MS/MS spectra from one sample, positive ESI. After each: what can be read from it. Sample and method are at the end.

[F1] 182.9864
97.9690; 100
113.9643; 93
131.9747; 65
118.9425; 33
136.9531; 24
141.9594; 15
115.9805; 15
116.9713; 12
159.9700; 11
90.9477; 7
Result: Reads as inorganic or metal-containing ion. Confidence 0.80. Retention 0.2 min.

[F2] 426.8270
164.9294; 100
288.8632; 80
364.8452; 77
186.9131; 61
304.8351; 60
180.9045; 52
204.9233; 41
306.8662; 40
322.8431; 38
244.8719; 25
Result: Reads as inorganic or metal-containing ion. Confidence 0.80. Retention 0.3 min.

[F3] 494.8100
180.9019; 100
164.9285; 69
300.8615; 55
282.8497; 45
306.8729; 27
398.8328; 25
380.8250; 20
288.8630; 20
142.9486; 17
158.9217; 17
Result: Reads as inorganic or metal-containing ion. This scan alone may not settle the call. Confidence 0.77. Retention 0.3 min.

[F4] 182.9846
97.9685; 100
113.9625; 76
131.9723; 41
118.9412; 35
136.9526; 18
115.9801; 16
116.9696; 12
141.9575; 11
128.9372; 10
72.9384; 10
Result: Reads as inorganic or metal-containing ion. Confidence 0.80. Retention 1.6 min.

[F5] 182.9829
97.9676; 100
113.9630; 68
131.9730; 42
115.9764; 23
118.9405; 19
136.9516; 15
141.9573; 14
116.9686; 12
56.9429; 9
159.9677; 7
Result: Reads as inorganic or metal-containing ion. Confidence 0.80. Retention 2.1 min.

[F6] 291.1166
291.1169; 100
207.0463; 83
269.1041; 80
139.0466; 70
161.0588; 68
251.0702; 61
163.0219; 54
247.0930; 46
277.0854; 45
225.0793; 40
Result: Likely calcium adduct ion: CaC11H25NO3S+. Confidence 0.62. Retention 3.5 min.

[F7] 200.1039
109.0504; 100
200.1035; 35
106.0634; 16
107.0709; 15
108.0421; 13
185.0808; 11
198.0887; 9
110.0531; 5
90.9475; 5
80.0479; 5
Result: Best ion formula, uncertain: C8H14N3O3+. Much of the strong signal is not assigned to this ion. Retention 5.4 min.

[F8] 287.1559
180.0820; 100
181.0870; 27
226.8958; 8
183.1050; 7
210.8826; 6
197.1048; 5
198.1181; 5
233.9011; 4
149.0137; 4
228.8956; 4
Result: Best ion formula, uncertain: C20H19N2+. Confidence 0.51. Retention 7.0 min.
Annotated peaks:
- 180.0820 C13H10N+ (loss of C7H9N)

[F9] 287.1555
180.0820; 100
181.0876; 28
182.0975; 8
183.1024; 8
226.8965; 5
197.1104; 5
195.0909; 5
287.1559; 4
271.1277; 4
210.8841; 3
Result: Best ion formula, uncertain: C20H19N2+. Confidence 0.51. Retention 7.1 min.
Annotated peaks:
- 180.0820 C13H10N+ (loss of C7H9N)
- 182.0975 C13H12N+ (loss of C7H7N)
- 195.0909 C13H11N2+ (loss of C7H8)
- 287.1559 C20H19N2+ precursor

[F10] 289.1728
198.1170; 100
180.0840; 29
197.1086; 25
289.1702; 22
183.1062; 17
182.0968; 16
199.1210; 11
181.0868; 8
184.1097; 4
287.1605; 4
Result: Tentatively DTPD, Cc1ccccc1Nc1ccc(Nc2ccccc2C)cc1 (C20H20N2, [M+H]+). Likely class: Benzene and substituted derivatives. Confidence 0.67. Retention 7.5 min.
Possible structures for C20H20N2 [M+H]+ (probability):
- DTPD, Cc1ccccc1Nc1ccc(Nc2ccccc2C)cc1 (0.67)
- 1-N,4-N-bis(4-methylphenyl)benzene-1,4-diamine, Cc1ccc(Nc2ccc(Nc3ccc(C)cc3)cc2)cc1 (0.08)
- 1-N,4-N-bis(3-methylphenyl)benzene-1,4-diamine, Cc1cccc(Nc2ccc(Nc3cccc(C)c3)cc2)c1 (0.03)
- other (0.22)
Annotated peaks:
- 182.0968 C13H12N+ (loss of C7H9N)
- 197.1086 C13H13N2+ (loss of C7H8)
- 289.1702 C20H21N2+ precursor

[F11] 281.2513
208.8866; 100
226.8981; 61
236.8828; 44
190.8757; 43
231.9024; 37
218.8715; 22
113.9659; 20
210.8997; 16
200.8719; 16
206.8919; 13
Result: Reads as inorganic or metal-containing ion. Confidence 0.80. Retention 7.7 min.

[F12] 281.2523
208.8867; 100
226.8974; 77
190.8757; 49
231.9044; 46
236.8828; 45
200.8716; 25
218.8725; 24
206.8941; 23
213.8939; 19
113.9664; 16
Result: Reads as inorganic or metal-containing ion. Confidence 0.80. Retention 7.7 min.

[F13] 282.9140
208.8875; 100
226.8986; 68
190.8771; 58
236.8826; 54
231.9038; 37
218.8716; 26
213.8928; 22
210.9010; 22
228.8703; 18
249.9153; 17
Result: Reads as inorganic or metal-containing ion. Confidence 0.80. Retention 8.0 min.

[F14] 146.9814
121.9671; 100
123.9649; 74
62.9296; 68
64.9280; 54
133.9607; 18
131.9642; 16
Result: Reads as inorganic or metal-containing ion. Confidence 0.80. Retention 12.2 min.

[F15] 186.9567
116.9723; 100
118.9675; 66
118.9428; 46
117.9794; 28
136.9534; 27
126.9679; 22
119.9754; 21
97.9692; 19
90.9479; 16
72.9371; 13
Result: Reads as inorganic or metal-containing ion. Confidence 0.80. Retention 12.3 min.

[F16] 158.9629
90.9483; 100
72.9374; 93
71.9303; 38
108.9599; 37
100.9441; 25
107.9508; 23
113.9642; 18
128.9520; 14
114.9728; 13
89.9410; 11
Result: Reads as inorganic or metal-containing ion. Confidence 0.80. Retention 12.4 min.

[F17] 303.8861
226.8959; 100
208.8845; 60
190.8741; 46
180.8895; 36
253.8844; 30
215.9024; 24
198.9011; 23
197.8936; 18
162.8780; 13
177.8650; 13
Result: Reads as inorganic or metal-containing ion. Confidence 0.80. Retention 12.4 min.

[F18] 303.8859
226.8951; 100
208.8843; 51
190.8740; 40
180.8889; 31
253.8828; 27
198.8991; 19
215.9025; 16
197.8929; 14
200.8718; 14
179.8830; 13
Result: Reads as inorganic or metal-containing ion. Confidence 0.80. Retention 12.4 min.

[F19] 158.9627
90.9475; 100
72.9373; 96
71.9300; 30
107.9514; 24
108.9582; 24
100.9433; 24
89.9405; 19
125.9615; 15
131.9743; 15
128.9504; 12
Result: Reads as inorganic or metal-containing ion. Confidence 0.80. Retention 12.4 min.

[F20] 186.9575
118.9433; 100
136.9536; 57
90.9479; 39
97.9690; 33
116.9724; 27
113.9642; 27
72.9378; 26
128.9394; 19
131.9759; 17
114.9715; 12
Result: Reads as inorganic or metal-containing ion. Confidence 0.80. Retention 12.4 min.

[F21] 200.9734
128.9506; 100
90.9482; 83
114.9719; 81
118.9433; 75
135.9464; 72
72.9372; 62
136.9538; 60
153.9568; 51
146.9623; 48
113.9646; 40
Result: Reads as inorganic or metal-containing ion. This scan alone may not settle the call. Confidence 0.69. Retention 12.5 min.

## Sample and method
Organism: Leptospira
Acquired on: maXis
Medium: minimal medium (MM)
Method: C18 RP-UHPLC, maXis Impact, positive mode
Extract: 20 mL culture volume extracted
Tags: seed grants, leptospira
Repository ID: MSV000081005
